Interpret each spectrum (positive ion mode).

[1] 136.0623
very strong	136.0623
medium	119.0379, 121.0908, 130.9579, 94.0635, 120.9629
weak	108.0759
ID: Best ion formula, uncertain: C5H6N5+. It comes off at 10.0 min.

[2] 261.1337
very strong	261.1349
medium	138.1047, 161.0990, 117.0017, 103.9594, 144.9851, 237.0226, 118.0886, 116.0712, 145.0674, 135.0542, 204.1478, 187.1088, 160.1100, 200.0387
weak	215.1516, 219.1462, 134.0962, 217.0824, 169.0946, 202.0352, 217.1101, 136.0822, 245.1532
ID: By mass alone: 134.0962 C9H12N+, 116.0712 C5H10NO2+. It comes off at 10.0 min.

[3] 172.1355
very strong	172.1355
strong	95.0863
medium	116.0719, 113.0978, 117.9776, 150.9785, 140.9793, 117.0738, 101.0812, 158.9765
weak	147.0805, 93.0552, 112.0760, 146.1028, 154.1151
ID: Neutral losses: C4H8 to 116.0719. By mass alone: 116.0719 C5H10NO2+, 95.0863 C7H11+. It comes off at 10.0 min.

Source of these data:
Sample origin: Eggerthella lenta
MS platform: maXis
Preparation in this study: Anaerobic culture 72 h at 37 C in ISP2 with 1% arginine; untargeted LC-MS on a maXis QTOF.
Sample: setting: anaerobic, 37 C; strain: 14A; method: maXis; time: 72 h; medium: ISP2 with 1% arginine
Title: UCSF E lenta cultures of 30 isolates
Tags: culture
